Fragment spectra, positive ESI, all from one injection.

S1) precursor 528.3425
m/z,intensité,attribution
46.0648,1085,C2H8N+
86.0965,1212,C5H12N+
87.0797,254,
104.1066,5103,C5H14NO+
184.0744,378,
197.1329,206,
202.0960,278,
215.0733,239,
245.0794,522,
246.0887,334,
289.1752,373,
364.1923,266,
460.2329,249,
469.2672,10000,C23H43NaO6P+
470.2723,578,
528.3401,6460,precursor
Annotation: Probably LPC O-18:2, C26H52NO6P, as [M+Na]+.

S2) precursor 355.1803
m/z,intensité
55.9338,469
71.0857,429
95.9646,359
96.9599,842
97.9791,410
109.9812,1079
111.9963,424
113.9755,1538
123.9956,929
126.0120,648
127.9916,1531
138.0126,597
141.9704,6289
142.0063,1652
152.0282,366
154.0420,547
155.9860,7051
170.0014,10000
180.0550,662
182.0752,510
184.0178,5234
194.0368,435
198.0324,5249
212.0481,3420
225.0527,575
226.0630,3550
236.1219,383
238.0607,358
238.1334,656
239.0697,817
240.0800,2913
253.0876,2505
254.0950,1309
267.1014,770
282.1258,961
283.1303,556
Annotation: Tentative formulas, best first: C16H27N4O3S+ (score 0.21, explains 91%). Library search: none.

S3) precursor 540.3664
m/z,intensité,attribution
86.0974,397,
104.1068,10000,C5H14NO+
184.0729,4805,C5H15NO4P+
258.1088,218,
511.7891,396,
522.3560,880,C26H53NO7P+
540.3654,8911,precursor
Annotation: Tentatively the lipid LPC 18:0;O (C26H54NO8P, [M+H]+).

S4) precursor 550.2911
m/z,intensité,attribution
86.0974,598,
104.1068,10000,C5H14NO+
105.1108,821,
120.9660,263,
163.0114,242,
184.0728,3582,
198.9292,225,
239.9909,237,
240.0976,508,
252.9559,263,
282.0018,1152,
282.9945,233,
296.0199,336,
298.0133,287,
312.0142,372,
318.2111,228,
339.1904,232,
427.2804,284,
489.2372,1832,C25H39NaO6P+
504.3423,2406,
505.2992,223,
505.3499,1638,
506.3461,273,
507.2458,7261,C25H41NaO7P+
508.2494,544,
517.1966,264,
519.2212,221,
520.2492,839,
521.1985,257,
521.2469,719,
522.2472,338,
522.3539,4153,
523.2492,263,
523.3560,1373,
541.3107,223,
550.2883,4707,precursor
Annotation: Probably LPE 22:5, C27H46NO7P, as [M+Na]+. A better scan would help confirm this.

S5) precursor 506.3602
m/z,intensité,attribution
86.0972,484,C5H12N+
104.1070,10000,C5H14NO+
124.9995,208,
184.0726,667,C5H15NO4P+
506.3585,7310,precursor
Annotation: Probably LPC O-18:2, C26H52NO6P, as [M+H]+.

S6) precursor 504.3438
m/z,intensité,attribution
44.0499,687,C2H6N+
67.0561,180,
69.0695,181,C5H9+
81.0688,93,C6H9+
86.0962,1722,C5H12N+
95.0861,184,C7H11+
97.0990,160,
104.1081,537,
125.0001,122,C2H6O4P+
163.0126,374,
166.0600,241,
181.0262,367,C5H10O5P+
185.0801,142,
217.0646,114,
217.1891,138,
219.1358,163,
265.2503,124,
283.1860,137,
284.1946,167,
289.1785,85,
290.2055,101,
319.2231,133,
332.1869,135,
332.2930,139,C22H38NO+
361.2519,151,
363.2900,220,C23H39O3+
396.2754,97,
422.3033,96,C21H45NO5P+
443.2576,103,
445.2697,590,C23H42O6P+
460.1966,99,
461.2517,486,
482.2263,98,
486.2068,87,
487.3338,165,
504.3439,10000,precursor
Annotation: Tentative composition C26H51NO6P+. Class: Glycerophospholipids.

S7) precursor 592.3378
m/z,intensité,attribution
86.0964,735,C5H12N+
104.1070,10000,C5H14NO+
146.9801,266,
533.2633,7236,C27H43NaO7P+
534.2646,515,
592.3361,6665,precursor
Annotation: Tentatively the lipid LPC 22:5 (C30H52NO7P, [M+Na]+).

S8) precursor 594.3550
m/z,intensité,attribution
86.0961,2172,C5H12N+
104.1068,377,C5H14NO+
146.9815,3594,C2H5NaO4P+
184.0723,1644,
389.3007,501,C23H42NaO3+
411.2850,776,
535.2783,7896,C27H45NaO7P+
536.2819,798,
594.3534,10000,precursor
Annotation: Tentatively the lipid LPC 22:4 (C30H54NO7P, [M+Na]+).

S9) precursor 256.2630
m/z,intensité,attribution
41.0392,308,C3H5+
43.0546,1608,C3H7+
44.0491,88,
55.0547,373,C4H7+
57.0340,134,C3H5O+
57.0701,2168,C4H9+
58.0669,216,
60.0444,118,C2H6NO+
69.0698,233,C5H9+
71.0498,119,C4H7O+
71.0866,613,
72.0812,116,C4H10N+
74.0604,617,C3H8NO+
79.0552,107,
83.0849,120,C6H11+
85.1021,157,
86.0834,99,
88.0760,2227,C4H10NO+
96.9381,85,
97.1017,276,C7H13+
100.0745,144,C5H10NO+
102.0913,1192,C5H12NO+
111.0770,54,
116.1059,356,C6H14NO+
121.0995,91,
125.0962,86,
130.1228,103,C7H16NO+
176.0374,81,
182.1921,68,
186.1393,82,
186.1835,61,
196.9258,66,
200.1992,95,
212.9147,54,
213.1644,60,
256.2625,10000,precursor
Annotation: [M+H]+ of C16H33NO; probably Palmitamide, CCCCCCCCCCCCCCCC(N)=O or a near isomer. Class: Fatty Acyls.
Structure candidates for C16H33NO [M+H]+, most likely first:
Palmitamide, CCCCCCCCCCCCCCCC(N)=O: 0.84
not listed: 0.16

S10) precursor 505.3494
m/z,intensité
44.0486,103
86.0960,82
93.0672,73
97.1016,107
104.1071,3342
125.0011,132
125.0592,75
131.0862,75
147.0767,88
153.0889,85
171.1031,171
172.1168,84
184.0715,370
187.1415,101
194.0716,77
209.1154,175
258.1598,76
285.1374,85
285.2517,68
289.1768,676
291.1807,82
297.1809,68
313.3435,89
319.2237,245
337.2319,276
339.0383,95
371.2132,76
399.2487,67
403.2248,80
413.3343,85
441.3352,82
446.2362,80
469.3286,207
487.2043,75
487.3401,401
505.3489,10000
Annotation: By mass alone: 104.1071 C5H14NO+. Possible markers: 104.1071 (choline). No confident formula. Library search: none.

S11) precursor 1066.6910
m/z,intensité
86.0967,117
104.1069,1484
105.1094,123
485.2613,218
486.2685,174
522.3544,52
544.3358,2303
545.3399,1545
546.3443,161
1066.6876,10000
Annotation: By mass alone: 104.1069 C5H14NO+, 86.0967 C5H12N+. Possible markers: 104.1069 (choline). No confident formula. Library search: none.

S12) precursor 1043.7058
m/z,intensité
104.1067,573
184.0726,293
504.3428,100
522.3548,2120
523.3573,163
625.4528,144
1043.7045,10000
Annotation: The ion is C52H105N2O14P2+.

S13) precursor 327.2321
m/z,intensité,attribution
43.0553,767,
55.0549,1914,C4H7+
67.0544,1428,C5H7+
71.0487,667,C4H7O+
79.0541,744,C6H7+
81.0695,1098,C6H9+
91.0540,1484,C7H7+
93.0697,529,C7H9+
98.9843,1251,
117.0702,1332,C9H9+
121.1026,835,
129.0703,720,C10H9+
130.0768,651,C10H10+•
131.0836,2097,
133.1003,688,C10H13+
143.0862,688,
145.1013,1411,C11H13+
147.1145,1439,
149.1299,632,
157.1026,1219,
159.1175,1139,
165.0914,818,C10H13O2+
171.1156,1637,C13H15+
173.1322,678,C13H17+
175.1493,931,
199.1464,1243,
201.1267,549,C14H17O+
213.1628,1047,C16H21+
225.1626,937,C17H21+
243.1313,629,
245.1495,545,
247.1699,598,C16H23O2+
265.1912,836,
267.2074,1265,
281.1870,538,
327.2307,10000,precursor
Annotation: The ion is C22H31O2+.

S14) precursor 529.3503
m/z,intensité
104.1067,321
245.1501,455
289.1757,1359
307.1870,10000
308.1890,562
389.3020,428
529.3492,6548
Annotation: No confident formula. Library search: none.

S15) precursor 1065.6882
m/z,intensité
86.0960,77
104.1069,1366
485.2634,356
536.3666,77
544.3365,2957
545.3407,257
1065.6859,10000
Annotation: The ion is C52H104N2NaO14P2+.

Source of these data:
Organism: Homo sapiens
Mass spectrometer: 6545 Q-TOF LC/MS
Title: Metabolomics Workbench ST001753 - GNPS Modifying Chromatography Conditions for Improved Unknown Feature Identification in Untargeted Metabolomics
